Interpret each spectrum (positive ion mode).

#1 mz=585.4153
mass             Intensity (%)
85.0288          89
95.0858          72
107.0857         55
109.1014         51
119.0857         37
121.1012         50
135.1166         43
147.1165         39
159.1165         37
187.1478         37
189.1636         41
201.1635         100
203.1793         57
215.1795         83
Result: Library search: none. Formula: undetermined. By mass alone: 159.1165 C12H15+, 119.0857 C9H11+, 109.1014 C8H13+, 107.0857 C8H11+, 95.0858 C7H11+, 85.0288 C4H5O2+. tR 4.8 min.

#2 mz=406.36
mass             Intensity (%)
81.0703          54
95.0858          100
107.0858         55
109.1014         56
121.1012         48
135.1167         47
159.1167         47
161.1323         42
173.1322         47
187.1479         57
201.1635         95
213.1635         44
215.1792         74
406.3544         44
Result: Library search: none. Formula: undetermined. By mass alone: 173.1322 C13H17+, 161.1323 C12H17+, 159.1167 C12H15+, 109.1014 C8H13+, 107.0858 C8H11+, 95.0858 C7H11+, 81.0703 C6H9+. tR 4.8 min.

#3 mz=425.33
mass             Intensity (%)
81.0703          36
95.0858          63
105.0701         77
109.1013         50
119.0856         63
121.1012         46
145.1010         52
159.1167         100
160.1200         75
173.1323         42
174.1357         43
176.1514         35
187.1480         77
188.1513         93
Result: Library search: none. Formula: undetermined. By mass alone: 173.1323 C13H17+, 159.1167 C12H15+, 145.1010 C11H13+, 119.0856 C9H11+, 109.1013 C8H13+, 105.0701 C8H9+, 95.0858 C7H11+, 81.0703 C6H9+. tR 4.5 min.

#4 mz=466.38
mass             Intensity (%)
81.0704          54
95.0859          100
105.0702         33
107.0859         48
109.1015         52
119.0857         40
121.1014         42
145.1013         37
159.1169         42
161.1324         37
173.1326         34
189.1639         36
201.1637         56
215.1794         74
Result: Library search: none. Formula: undetermined. By mass alone: 173.1326 C13H17+, 161.1324 C12H17+, 159.1169 C12H15+, 145.1013 C11H13+, 119.0857 C9H11+, 109.1015 C8H13+, 107.0859 C8H11+, 105.0702 C8H9+, 95.0859 C7H11+, 81.0704 C6H9+. tR 4.7 min.

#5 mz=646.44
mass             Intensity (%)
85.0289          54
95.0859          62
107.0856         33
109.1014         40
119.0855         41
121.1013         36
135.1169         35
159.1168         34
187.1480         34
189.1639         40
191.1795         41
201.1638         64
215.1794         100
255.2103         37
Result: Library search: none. Formula: undetermined. By mass alone: 159.1168 C12H15+, 119.0855 C9H11+, 109.1014 C8H13+, 107.0856 C8H11+, 95.0859 C7H11+, 85.0289 C4H5O2+. tR 4.7 min.

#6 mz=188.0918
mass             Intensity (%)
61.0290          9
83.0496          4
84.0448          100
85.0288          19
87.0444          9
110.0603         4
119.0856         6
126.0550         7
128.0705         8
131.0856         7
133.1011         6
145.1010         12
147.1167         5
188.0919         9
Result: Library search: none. Formula: undetermined. By mass alone: 128.0705 C6H10NO2+, 126.0550 C6H8NO2+, 119.0856 C9H11+, 87.0444 C4H7O2+, 85.0288 C4H5O2+, 84.0448 C4H6NO+. Possible markers: 84.0448 (glutamate or glutamine fragment). tR 4.7 min.

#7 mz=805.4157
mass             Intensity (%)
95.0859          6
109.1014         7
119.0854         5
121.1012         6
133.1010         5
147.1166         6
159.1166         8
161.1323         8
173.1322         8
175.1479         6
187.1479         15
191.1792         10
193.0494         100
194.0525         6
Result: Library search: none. Formula: undetermined. By mass alone: 173.1322 C13H17+, 161.1323 C12H17+, 159.1166 C12H15+, 109.1014 C8H13+, 95.0859 C7H11+. tR 4.6 min.

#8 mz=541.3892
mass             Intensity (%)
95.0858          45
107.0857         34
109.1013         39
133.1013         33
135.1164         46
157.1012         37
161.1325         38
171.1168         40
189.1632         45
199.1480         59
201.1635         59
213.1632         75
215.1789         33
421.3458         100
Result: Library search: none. Formula: undetermined. By mass alone: 171.1168 C13H15+, 161.1325 C12H17+, 157.1012 C12H13+, 109.1013 C8H13+, 107.0857 C8H11+, 95.0858 C7H11+. tR 4.4 min.

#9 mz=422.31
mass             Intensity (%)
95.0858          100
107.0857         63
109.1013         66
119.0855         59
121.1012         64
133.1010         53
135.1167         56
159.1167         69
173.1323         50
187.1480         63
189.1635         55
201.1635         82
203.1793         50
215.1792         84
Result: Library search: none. Formula: undetermined. By mass alone: 173.1323 C13H17+, 159.1167 C12H15+, 119.0855 C9H11+, 109.1013 C8H13+, 107.0857 C8H11+, 95.0858 C7H11+. tR 4.6 min.

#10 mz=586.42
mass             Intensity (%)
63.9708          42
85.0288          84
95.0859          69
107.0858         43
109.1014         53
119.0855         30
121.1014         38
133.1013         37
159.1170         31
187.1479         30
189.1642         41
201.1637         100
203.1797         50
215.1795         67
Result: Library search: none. Formula: undetermined. By mass alone: 159.1170 C12H15+, 119.0855 C9H11+, 109.1014 C8H13+, 107.0858 C8H11+, 95.0859 C7H11+, 85.0288 C4H5O2+. tR 4.8 min.

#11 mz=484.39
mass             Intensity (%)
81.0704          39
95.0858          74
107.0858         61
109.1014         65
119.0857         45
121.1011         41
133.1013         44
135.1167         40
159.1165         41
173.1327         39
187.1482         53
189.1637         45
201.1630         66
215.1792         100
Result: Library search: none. Formula: undetermined. By mass alone: 173.1327 C13H17+, 159.1165 C12H15+, 119.0857 C9H11+, 109.1014 C8H13+, 107.0858 C8H11+, 95.0858 C7H11+, 81.0704 C6H9+. tR 4.7 min.

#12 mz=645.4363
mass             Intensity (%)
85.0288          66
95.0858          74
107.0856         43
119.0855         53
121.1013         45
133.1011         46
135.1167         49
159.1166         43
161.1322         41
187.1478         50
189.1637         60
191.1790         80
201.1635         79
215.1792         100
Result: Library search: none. Formula: undetermined. By mass alone: 161.1322 C12H17+, 159.1166 C12H15+, 119.0855 C9H11+, 107.0856 C8H11+, 95.0858 C7H11+, 85.0288 C4H5O2+. tR 4.6 min.

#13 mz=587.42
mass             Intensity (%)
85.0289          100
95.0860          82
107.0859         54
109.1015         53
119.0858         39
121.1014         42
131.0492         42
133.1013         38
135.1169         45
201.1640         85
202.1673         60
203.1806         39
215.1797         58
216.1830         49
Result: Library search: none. Formula: undetermined. By mass alone: 119.0858 C9H11+, 109.1015 C8H13+, 107.0859 C8H11+, 95.0860 C7H11+, 85.0289 C4H5O2+. tR 4.7 min.

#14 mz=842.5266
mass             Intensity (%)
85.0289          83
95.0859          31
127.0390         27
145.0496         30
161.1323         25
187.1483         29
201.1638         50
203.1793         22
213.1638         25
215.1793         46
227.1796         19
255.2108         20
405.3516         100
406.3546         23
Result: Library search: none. Formula: undetermined. By mass alone: 161.1323 C12H17+, 145.0496 C6H9O4+, 127.0390 C6H7O3+, 95.0859 C7H11+, 85.0289 C4H5O2+. tR 4.8 min.

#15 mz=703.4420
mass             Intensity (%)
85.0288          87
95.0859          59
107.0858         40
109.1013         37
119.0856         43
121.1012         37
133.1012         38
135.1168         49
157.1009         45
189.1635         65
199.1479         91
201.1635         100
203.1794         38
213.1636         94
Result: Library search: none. Formula: undetermined. By mass alone: 157.1009 C12H13+, 119.0856 C9H11+, 109.1013 C8H13+, 107.0858 C8H11+, 95.0859 C7H11+, 85.0288 C4H5O2+. tR 4.4 min.

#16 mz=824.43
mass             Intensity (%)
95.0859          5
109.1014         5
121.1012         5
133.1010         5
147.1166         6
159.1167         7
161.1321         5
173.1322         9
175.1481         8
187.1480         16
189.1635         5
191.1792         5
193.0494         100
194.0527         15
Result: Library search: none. Formula: undetermined. By mass alone: 173.1322 C13H17+, 159.1167 C12H15+, 109.1014 C8H13+, 95.0859 C7H11+. tR 4.6 min.

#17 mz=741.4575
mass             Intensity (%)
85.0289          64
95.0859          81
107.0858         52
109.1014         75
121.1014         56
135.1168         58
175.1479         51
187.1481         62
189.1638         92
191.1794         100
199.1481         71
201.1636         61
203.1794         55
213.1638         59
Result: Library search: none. Formula: undetermined. By mass alone: 109.1014 C8H13+, 107.0858 C8H11+, 95.0859 C7H11+, 85.0289 C4H5O2+. tR 4.9 min.

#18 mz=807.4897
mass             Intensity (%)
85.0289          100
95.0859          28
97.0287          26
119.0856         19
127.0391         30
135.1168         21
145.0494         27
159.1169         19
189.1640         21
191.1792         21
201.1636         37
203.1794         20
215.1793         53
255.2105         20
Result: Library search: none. Formula: undetermined. By mass alone: 159.1169 C12H15+, 127.0391 C6H7O3+, 119.0856 C9H11+, 97.0287 C5H5O2+, 95.0859 C7H11+, 85.0289 C4H5O2+. tR 4.8 min.

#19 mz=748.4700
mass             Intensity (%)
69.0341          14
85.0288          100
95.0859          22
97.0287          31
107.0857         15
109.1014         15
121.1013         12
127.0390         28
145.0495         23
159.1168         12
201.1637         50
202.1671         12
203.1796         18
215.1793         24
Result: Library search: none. Formula: undetermined. By mass alone: 159.1168 C12H15+, 145.0495 C6H9O4+, 127.0390 C6H7O3+, 109.1014 C8H13+, 107.0857 C8H11+, 97.0287 C5H5O2+, 95.0859 C7H11+, 85.0288 C4H5O2+, 69.0341 C4H5O+. tR 4.8 min.

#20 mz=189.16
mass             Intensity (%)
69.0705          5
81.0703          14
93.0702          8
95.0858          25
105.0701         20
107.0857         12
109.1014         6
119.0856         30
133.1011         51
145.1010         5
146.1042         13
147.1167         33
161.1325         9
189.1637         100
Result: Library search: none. Formula: undetermined. By mass alone: 109.1014 C8H13+, 95.0858 C7H11+, 81.0703 C6H9+, 69.0705 C5H9+. tR 4.5 min.

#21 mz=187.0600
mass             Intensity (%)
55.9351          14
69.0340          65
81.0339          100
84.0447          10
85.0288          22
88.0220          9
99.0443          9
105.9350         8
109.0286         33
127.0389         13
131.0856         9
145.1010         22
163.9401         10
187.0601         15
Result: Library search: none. Formula: undetermined. By mass alone: 127.0389 C6H7O3+, 109.0286 C6H5O2+, 99.0443 C5H7O2+, 85.0288 C4H5O2+, 84.0447 C4H6NO+, 81.0339 C5H5O+, 69.0340 C4H5O+. tR 4.7 min.

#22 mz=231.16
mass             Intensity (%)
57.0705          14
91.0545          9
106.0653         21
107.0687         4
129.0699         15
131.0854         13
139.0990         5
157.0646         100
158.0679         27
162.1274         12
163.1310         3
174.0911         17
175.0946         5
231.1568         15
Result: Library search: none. Formula: undetermined. By mass alone: 162.1274 C11H16N+, 106.0653 C7H8N+. tR 4.4 min.

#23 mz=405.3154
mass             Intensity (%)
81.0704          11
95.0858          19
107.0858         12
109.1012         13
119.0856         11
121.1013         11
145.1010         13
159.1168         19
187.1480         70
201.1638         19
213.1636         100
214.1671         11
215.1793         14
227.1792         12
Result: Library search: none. Formula: undetermined. By mass alone: 159.1168 C12H15+, 145.1010 C11H13+, 119.0856 C9H11+, 109.1012 C8H13+, 107.0858 C8H11+, 95.0858 C7H11+, 81.0704 C6H9+. tR 4.5 min.

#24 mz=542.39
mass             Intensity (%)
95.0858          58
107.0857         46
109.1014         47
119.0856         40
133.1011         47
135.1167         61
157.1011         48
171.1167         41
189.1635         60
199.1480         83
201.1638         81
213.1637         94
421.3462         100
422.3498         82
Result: Tentative composition C34H53O5+. What was isolated is the M+1 isotope of that ion. tR 4.4 min.

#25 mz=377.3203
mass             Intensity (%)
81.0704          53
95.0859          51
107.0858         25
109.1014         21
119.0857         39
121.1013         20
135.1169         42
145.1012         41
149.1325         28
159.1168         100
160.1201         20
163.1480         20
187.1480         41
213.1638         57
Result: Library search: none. Formula: undetermined. By mass alone: 163.1480 C12H19+, 159.1168 C12H15+, 149.1325 C11H17+, 145.1012 C11H13+, 119.0857 C9H11+, 109.1014 C8H13+, 107.0858 C8H11+, 95.0859 C7H11+, 81.0704 C6H9+. tR 4.5 min.

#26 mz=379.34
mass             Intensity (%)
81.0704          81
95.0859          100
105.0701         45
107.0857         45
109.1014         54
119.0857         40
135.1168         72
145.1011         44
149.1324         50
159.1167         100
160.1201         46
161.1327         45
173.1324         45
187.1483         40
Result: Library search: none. Formula: undetermined. By mass alone: 173.1324 C13H17+, 161.1327 C12H17+, 159.1167 C12H15+, 149.1324 C11H17+, 145.1011 C11H13+, 119.0857 C9H11+, 109.1014 C8H13+, 107.0857 C8H11+, 105.0701 C8H9+, 95.0859 C7H11+, 81.0704 C6H9+. tR 4.5 min.

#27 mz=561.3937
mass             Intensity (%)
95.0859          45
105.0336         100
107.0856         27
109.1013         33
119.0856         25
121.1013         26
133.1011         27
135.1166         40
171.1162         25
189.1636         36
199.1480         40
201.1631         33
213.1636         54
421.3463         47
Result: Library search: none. Formula: undetermined. By mass alone: 119.0856 C9H11+, 109.1013 C8H13+, 107.0856 C8H11+, 95.0859 C7H11+. tR 4.6 min.

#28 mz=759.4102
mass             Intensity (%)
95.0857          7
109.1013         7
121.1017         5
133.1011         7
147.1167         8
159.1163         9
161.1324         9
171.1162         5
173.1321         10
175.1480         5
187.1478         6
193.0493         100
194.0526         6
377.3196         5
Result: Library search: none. Formula: undetermined. By mass alone: 173.1321 C13H17+, 161.1324 C12H17+, 109.1013 C8H13+, 95.0857 C7H11+. tR 4.6 min.

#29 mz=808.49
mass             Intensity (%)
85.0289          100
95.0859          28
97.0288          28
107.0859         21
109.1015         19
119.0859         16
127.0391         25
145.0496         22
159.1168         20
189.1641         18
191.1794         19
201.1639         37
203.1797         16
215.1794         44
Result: Tentative composition C44H71O13+. What was isolated is the M+1 isotope of that ion. tR 4.8 min.

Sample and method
Sample origin: Euphorbiaceae
Mass spectrometer: Q-Exactive Plus
Preparation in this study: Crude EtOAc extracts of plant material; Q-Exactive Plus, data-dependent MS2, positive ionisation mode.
Sample: setting: New Caledonia; material: plant crude extract; extract: ethyl acetate; method: Q-Exactive Plus, ddMS2, positive mode
Data set: New Caledonian Euphorbiaceae part1
MassIVE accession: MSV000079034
